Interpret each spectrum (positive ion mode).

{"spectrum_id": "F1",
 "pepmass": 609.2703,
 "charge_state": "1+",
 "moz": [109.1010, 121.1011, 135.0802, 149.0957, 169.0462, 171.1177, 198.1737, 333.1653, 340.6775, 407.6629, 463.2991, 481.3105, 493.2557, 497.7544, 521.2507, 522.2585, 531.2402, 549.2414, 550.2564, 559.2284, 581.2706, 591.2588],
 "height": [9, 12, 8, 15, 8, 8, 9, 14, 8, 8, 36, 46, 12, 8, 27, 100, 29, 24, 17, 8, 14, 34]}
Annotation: Precursor loses H2O to 591.2588. C35H37N4O6+; most likely C35H36N4O6 as [M+H]+. No structure assigned. Eluted at 631 s.

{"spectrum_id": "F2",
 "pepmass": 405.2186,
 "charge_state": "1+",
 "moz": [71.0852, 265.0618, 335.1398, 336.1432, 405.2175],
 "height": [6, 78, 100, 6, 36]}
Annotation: C23H34O4P+; most likely C23H33O4P as [M+H]+. No structure assigned. Eluted at 638 s.
Possible structures for C23H33O4P [M+H]+ (probability): CCC(C)(C)c1ccc(OP(=O)(OC)Oc2ccc(C(C)(C)CC)cc2)cc1 (in silico): 0.17 | something else: 0.83

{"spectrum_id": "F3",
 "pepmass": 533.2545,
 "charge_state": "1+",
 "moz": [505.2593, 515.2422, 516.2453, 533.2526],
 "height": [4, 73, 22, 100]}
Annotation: Precursor loses H2O to 515.2422. Ion formula probably C33H33N4O3+. Eluted at 649 s.

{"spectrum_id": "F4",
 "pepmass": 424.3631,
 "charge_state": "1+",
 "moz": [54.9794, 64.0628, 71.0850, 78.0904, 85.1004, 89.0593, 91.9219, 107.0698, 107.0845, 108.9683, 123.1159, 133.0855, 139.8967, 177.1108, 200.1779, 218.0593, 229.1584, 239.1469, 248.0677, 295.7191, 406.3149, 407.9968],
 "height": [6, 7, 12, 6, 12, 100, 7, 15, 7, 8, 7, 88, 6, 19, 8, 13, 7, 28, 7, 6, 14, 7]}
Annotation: Assigned ions: 239.1469 C10H23O6+, 123.1159 C9H15+, 107.0845 C8H11+, 107.0698 C4H11O3+, 85.1004 C6H13+, 71.0850 C5H11+. [M+NH4]+ of C22H46O6; a weak lead is Laureth-5, CCCCCCCCCCCCOCCOCCOCCOCCOCCO or something close to it. Likely class: Organooxygen compounds. Eluted at 655 s.
Possible structures for C22H46O6 [M+NH4]+ (probability): Laureth-5, CCCCCCCCCCCCOCCOCCOCCOCCOCCO: 0.65 | CCCCCCCCCCC(C)OCCOCCOCCOCCOCCO: 0.06 | something else: 0.29

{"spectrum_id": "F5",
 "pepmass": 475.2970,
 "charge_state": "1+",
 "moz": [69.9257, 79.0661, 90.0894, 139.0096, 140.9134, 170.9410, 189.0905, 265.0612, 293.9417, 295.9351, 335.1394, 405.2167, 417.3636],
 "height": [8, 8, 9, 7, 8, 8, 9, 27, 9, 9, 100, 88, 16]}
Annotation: Main product ions: 405.2167 C23H34O4P+, 335.1394 C18H24O4P+. Ion formula probably C28H44O4P+. Likely class: Organic phosphoric acids and derivatives. Eluted at 673 s.

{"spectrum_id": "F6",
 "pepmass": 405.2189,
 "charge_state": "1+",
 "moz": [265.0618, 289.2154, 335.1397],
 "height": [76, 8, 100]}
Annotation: C23H34O4P+; most likely C23H33O4P as [M+H]+. No structure assigned. Likely class: Organic phosphoric acids and derivatives. Eluted at 677 s.
Possible structures for C23H33O4P [M+H]+ (probability): CCC(C)(C)c1ccc(OP(=O)(OC)Oc2ccc(C(C)(C)CC)cc2)cc1 (in silico): 0.17 | something else: 0.83

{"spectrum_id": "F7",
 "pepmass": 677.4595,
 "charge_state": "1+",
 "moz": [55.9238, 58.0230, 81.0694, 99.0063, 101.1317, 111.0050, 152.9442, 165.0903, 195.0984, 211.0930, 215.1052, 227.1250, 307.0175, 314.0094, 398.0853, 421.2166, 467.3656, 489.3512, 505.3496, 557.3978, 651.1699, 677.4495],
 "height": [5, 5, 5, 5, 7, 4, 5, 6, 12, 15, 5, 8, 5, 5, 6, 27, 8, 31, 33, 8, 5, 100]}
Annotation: Ion formula probably C37H66NaO9+. Eluted at 682 s.

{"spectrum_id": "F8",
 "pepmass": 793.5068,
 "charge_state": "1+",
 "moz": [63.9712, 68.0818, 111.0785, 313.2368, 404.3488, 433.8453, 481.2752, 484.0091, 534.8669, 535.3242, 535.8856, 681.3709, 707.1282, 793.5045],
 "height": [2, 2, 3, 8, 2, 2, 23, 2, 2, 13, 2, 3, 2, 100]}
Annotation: C42H74NaO12+; most likely C42H74O12 as [M+Na]+. No structure assigned. Another ion of the same compound would help confirm this. Eluted at 687 s.

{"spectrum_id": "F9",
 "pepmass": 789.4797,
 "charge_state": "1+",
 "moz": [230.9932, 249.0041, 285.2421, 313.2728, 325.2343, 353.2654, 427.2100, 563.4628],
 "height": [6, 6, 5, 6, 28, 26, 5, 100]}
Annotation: Tentatively the lipid SQDG 30:0 (C39H74O12S, [M+Na]+). Eluted at 690 s.

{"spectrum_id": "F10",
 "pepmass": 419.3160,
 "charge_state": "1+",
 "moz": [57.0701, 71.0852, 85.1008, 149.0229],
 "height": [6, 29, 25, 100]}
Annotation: By mass alone: 85.1008 C6H13+, 71.0852 C5H11+, 57.0701 C4H9+. Formula candidates: C26H43O4+ (76% of fragment height). Top candidate: [M+H]+ of C26H42O4. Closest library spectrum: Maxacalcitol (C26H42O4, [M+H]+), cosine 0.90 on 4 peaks; too weak to name it. Eluted at 694 s.

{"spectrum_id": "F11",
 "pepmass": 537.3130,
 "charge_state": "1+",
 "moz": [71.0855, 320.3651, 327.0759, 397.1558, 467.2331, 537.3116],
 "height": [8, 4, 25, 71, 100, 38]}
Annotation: C33H46O4P+; most likely C33H45O4P as [M+H]+. No structure assigned. Eluted at 700 s.
Possible structures for C33H45O4P [M+H]+ (probability): tris[4-(2-methylbutan-2-yl)phenyl] phosphate, CCC(C)(C)c1ccc(OP(=O)(Oc2ccc(C(C)(C)CC)cc2)Oc2ccc(C(C)(C)CC)cc2)cc1: 0.49 | tris[2-(2-methylbutan-2-yl)phenyl] phosphate, CCC(C)(C)c1ccccc1OP(=O)(Oc1ccccc1C(C)(C)CC)Oc1ccccc1C(C)(C)CC: 0.05 | something else: 0.46

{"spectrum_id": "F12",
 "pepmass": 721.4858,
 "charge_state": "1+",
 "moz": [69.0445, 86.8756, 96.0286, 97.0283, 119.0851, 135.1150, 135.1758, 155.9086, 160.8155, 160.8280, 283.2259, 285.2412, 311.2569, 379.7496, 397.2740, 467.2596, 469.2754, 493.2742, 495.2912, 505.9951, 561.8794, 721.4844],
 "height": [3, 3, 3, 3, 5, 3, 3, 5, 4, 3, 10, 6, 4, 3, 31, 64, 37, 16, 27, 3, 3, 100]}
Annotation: By mass alone: 119.0851 C9H11+, 97.0283 C5H5O2+. Eluted at 707 s.

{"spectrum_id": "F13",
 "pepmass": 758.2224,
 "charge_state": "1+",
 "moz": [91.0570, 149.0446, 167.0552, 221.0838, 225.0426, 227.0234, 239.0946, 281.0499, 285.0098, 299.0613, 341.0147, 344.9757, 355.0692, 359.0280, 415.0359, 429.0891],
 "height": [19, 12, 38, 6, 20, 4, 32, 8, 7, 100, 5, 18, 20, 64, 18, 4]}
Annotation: Reads as siloxane background ion. Eluted at 713 s.

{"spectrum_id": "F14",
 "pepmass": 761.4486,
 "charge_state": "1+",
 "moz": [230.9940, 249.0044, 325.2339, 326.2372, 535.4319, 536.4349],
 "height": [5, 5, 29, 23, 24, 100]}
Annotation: Ion formula probably C37H70NaO12S+. Eluted at 717 s.

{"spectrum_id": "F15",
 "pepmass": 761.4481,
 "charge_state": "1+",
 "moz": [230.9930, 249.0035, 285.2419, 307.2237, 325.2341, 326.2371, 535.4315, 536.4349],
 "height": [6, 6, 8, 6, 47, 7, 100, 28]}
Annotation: Tentatively the lipid SQDG 28:0 (C37H70O12S, [M+Na]+). Eluted at 719 s.

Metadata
Source given for the study: environmental samples
Mass spectrometer: LTQ Orbitrap Elite
Site: Imperial Beach
Method: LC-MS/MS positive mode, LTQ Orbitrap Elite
Latitude and longitude as deposited: 32.58 N, 117.14 W
Extract: PPL solid-phase extraction
Setting: pier ocean water
Material: seawater or river water
Data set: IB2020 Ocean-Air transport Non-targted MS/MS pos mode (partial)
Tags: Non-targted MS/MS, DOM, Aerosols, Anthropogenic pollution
